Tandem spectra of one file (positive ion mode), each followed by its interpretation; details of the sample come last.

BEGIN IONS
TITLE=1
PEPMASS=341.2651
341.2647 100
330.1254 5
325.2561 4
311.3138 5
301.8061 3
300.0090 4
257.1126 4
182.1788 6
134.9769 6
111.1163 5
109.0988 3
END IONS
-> The ion is C18H38NaO4+. Another ion of the same compound would help confirm this. Elutes at 4.9 min.

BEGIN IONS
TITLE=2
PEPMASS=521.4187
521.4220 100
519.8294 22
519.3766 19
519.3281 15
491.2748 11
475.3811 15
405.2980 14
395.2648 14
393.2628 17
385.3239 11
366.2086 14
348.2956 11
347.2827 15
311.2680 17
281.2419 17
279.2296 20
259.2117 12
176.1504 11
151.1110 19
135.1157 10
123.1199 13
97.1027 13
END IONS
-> Best ion formula, uncertain: C32H57O5+. This scan alone may not settle the call. Some main peaks are unassigned, so the spectrum may be mixed. Elutes at 5.0 min.

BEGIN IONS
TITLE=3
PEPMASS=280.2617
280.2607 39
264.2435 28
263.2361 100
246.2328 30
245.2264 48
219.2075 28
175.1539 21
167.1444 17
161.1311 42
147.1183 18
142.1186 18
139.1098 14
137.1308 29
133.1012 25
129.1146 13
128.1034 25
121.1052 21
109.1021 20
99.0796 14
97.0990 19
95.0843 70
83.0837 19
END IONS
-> Peaks explained: 263.2361 C18H31O+, 245.2264 C18H29+, 137.1308 C10H17+, 133.1012 C10H13+, 99.0796 C6H11O+, 95.0843 C7H11+. Probably FA 18:2 amide, C18H33NO, as [M+H]+. Estimated probability 0.80. Elutes at 5.0 min.

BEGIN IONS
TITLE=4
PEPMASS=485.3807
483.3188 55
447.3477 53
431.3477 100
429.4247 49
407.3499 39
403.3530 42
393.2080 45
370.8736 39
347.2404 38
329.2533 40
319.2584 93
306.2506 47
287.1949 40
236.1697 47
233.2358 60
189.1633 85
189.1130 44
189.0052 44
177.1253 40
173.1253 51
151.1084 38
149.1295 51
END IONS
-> Fragments: 431.3477 C28H47O3+, 403.3530 C27H47O2+, 189.1633 C14H21+. Best ion formula, uncertain: C28H53O6+. Some main peaks are unassigned, so the spectrum may be mixed. Elutes at 5.0 min.

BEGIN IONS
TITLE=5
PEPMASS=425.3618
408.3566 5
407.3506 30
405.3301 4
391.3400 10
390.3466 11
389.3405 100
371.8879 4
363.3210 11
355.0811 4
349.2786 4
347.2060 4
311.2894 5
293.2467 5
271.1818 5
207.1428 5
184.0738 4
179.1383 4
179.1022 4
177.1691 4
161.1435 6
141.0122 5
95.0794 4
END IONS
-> Likely formula C26H48O4 ([M+H]+, ion C26H49O4+). Estimated probability 0.77. Elutes at 5.0 min.

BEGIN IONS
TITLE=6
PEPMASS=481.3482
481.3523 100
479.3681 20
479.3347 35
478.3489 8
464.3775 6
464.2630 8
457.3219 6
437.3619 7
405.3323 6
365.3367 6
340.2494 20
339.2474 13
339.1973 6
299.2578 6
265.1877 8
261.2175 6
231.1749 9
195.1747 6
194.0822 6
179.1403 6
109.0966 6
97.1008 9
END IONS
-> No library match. No confident formula. Fragments with one fitting formula: 97.1008 C7H13+. Elutes at 5.0 min.

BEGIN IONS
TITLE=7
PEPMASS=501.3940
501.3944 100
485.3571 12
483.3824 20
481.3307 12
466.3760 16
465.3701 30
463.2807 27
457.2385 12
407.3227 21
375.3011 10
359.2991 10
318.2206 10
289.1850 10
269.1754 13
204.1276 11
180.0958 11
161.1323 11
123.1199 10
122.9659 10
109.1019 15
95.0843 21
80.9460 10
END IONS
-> Assigned ions: 483.3824 C32H51O3+, 465.3701 C32H49O2+, 95.0843 C7H11+. Best ion formula, uncertain: C32H53O4+. Elutes at 5.1 min.

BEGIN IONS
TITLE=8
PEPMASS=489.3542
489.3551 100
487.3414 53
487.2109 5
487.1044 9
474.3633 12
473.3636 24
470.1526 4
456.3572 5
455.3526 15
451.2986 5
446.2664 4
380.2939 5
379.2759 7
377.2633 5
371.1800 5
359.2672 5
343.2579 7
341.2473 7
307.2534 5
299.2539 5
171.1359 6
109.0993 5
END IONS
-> The ion is C30H49O5+. This scan alone may not settle the call. Elutes at 5.1 min.

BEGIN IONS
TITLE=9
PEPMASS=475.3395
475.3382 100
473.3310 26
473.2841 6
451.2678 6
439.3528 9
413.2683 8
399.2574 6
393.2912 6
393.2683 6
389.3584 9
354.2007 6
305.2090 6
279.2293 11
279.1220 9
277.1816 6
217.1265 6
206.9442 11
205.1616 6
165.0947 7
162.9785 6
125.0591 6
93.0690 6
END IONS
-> Best ion formula, uncertain: C27H48NaO5+. Another ion of the same compound would help confirm this. Elutes at 5.1 min.

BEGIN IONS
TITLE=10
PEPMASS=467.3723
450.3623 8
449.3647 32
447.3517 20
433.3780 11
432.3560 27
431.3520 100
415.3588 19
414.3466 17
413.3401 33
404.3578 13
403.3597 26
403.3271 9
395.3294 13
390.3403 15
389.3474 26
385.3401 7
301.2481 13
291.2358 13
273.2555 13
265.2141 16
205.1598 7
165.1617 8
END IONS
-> Best ion formula, uncertain: C28H51O5+. Elutes at 5.1 min.

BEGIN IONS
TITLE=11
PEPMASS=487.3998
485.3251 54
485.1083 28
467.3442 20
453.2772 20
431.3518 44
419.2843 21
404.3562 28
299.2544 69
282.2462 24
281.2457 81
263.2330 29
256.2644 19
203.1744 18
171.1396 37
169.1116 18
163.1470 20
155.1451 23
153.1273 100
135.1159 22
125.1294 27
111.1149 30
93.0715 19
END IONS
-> Best ion formula, uncertain: C28H55O6+. This scan alone may not settle the call. Elutes at 5.2 min.

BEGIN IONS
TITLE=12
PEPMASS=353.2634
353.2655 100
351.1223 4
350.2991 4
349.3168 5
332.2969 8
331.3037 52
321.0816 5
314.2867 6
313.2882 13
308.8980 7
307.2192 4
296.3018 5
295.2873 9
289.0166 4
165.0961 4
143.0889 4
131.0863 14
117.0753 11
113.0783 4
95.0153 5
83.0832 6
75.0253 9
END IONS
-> Best ion formula, uncertain: C19H38NaO4+. Another ion of the same compound would help confirm this. Elutes at 5.2 min.

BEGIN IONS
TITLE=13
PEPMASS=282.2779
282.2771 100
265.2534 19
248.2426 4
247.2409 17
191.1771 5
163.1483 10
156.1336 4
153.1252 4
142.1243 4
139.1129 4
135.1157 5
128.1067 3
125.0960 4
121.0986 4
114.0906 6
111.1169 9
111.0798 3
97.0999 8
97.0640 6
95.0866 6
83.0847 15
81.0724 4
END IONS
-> Assigned ions: 265.2534 C18H33O+, 247.2409 C18H31+, 114.0906 C6H12NO+, 111.1169 C8H15+, 97.0999 C7H13+, 83.0847 C6H11+. Probably FA 18:1 amide, C18H35NO, as [M+H]+. Estimated probability 0.87. Elutes at 5.2 min.

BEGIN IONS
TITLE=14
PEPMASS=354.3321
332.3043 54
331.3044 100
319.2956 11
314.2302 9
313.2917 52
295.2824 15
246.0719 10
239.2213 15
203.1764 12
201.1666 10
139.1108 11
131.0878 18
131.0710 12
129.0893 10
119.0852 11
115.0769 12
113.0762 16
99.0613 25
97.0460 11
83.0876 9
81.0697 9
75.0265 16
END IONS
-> The ion is C22H44NO2+. This scan alone may not settle the call. Some main peaks are unassigned, so the spectrum may be mixed. Elutes at 5.3 min.

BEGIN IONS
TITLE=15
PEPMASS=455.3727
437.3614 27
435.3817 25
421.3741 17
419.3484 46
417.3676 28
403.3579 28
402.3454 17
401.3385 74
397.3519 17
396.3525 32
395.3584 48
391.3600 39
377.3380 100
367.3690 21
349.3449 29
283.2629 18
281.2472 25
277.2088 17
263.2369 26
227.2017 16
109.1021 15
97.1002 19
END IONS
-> Best ion formula, uncertain: C27H51O5+. This scan alone may not settle the call. Elutes at 5.3 min.

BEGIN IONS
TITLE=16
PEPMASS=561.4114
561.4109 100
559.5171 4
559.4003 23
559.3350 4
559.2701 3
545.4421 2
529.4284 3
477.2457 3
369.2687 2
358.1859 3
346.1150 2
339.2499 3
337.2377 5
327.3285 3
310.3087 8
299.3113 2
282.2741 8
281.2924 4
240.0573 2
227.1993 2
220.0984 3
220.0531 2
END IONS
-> Best ion formula, uncertain: C32H58NaO6+. This scan alone may not settle the call. Elutes at 5.4 min.

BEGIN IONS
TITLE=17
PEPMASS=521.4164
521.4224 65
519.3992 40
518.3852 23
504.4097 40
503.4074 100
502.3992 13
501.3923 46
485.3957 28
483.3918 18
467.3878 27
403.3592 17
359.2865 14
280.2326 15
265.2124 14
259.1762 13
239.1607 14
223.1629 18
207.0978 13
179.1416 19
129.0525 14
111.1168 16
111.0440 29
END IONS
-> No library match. No confident formula. Neutral losses: H2O to 503.4074, 2 H2O to 485.3957. Fragments with one fitting formula: 111.1168 C8H15+. Elutes at 5.4 min.

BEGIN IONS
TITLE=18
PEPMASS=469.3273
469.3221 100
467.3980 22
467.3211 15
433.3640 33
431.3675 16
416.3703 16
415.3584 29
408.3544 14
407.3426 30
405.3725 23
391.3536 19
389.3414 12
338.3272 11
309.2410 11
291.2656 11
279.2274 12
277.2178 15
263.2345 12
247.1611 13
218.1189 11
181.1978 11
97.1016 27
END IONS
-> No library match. No confident formula. Fragments with one fitting formula: 97.1016 C7H13+. Elutes at 5.4 min.

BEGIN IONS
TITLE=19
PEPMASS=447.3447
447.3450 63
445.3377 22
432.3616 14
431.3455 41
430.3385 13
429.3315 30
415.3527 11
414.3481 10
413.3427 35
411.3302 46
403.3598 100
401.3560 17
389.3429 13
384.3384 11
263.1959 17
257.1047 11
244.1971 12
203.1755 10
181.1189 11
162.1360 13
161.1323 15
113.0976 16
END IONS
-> Fragment formulas: 429.3315 C28H45O3+, 161.1323 C12H17+. Best ion formula, uncertain: C28H47O4+. Elutes at 5.4 min.

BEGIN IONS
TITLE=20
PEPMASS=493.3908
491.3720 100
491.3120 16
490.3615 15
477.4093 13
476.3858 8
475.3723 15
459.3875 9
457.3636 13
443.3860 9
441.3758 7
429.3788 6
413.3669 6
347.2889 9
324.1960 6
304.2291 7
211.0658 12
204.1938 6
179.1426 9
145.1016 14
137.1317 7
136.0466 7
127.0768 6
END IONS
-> Best ion formula, uncertain: C30H53O5+. This scan alone may not settle the call. Elutes at 5.4 min.

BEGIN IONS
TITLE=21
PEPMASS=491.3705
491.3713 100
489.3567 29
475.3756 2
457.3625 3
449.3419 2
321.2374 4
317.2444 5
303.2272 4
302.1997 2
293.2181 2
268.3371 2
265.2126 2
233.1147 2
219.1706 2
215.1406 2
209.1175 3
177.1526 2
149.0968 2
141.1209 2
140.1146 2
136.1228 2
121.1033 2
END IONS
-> Best ion formula, uncertain: C28H52NaO5+. Another ion of the same compound would help confirm this. Elutes at 5.4 min.

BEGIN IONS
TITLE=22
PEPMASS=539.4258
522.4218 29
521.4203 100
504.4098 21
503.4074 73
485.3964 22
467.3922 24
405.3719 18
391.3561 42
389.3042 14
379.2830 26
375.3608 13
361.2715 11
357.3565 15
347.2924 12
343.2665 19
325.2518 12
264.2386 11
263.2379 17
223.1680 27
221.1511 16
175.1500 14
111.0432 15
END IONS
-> Assigned ions: 521.4203 C32H57O5+, 503.4074 C32H55O4+, 391.3561 C26H47O2+. Best ion formula, uncertain: C32H59O6+. Estimated probability 0.77. Elutes at 5.4 min.
Structure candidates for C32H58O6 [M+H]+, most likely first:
10% 13,20-dioxodotriacontanedioic acid, O=C(O)CCCCCCCCCCCC(=O)CCCCCCC(=O)CCCCCCCCCCCC(=O)O
90% not listed

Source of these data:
Sample origin: Homo sapiens
Instrument: maXis
Project: DrugMetabolism
